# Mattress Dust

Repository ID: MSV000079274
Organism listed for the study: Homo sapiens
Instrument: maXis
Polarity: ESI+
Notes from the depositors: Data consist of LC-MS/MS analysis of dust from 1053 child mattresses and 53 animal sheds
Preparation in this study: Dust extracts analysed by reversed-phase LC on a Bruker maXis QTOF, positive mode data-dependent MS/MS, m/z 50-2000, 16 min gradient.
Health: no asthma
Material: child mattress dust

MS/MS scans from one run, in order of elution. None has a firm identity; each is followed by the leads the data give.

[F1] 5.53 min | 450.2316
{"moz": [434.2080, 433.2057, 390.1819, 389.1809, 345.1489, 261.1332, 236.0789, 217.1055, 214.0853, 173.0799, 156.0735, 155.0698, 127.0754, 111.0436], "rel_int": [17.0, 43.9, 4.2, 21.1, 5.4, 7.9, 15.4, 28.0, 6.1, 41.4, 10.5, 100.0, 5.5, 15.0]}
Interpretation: [M+NH4]+ of C20H32O10, probably 1,4,7,14,17,20-hexaoxacyclohexacosane-8,13,21,26-tetrone, O=C1CCCCC(=O)OCCOCCOC(=O)CCCCC(=O)OCCOCCO1. Likely class: Carboxylic acids and derivatives. Confidence 0.72.
Fragment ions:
- 433.2057: C20H33O10+ (NH3 lost)
- 389.1809: C18H29O9+ (C2H7NO lost)
- 261.1332: C12H21O6+ (C8H15NO4 lost)
- 236.0789: C8H14NO7+
- 217.1055: C10H17O5+
- 214.0853: C13H12NO2+
- 173.0799: C8H13O4+
- 127.0754: C7H11O2+
- 111.0436: C6H7O2+
Chance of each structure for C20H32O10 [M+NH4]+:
- 1,4,7,14,17,20-hexaoxacyclohexacosane-8,13,21,26-tetrone, O=C1CCCCC(=O)OCCOCCOC(=O)CCCCC(=O)OCCOCCO1: 0.72
- other: 0.28

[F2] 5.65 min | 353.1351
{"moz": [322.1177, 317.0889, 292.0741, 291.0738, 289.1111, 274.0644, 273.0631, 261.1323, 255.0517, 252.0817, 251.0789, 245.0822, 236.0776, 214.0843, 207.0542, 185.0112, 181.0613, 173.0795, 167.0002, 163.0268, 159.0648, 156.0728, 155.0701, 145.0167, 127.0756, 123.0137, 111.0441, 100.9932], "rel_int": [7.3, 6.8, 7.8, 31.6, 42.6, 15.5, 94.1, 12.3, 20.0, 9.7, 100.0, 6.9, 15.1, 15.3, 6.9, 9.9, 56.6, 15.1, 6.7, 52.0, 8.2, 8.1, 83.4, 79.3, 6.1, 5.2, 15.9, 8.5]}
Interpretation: Ranked ion formulas (unconfirmed): C12H25N4O4S2+ (100% of fragment height).

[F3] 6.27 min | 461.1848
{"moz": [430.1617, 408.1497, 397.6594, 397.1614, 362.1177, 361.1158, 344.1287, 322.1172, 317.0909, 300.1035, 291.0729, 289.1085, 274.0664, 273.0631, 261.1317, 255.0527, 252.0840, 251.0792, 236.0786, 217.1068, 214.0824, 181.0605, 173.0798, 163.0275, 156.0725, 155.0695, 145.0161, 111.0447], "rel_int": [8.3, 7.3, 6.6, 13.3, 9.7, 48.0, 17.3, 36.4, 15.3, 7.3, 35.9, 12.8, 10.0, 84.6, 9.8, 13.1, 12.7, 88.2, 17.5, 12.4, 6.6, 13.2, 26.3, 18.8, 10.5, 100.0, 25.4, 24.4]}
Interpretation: Ranked ion formulas (unconfirmed): C22H29N4O5S+ (100% of fragment height).

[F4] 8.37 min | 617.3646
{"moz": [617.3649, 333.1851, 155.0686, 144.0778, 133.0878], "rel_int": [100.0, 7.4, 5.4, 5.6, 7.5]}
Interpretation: Ion formula probably C33H54NaO9+. Another ion of the same compound would help confirm this. Confidence 0.84.
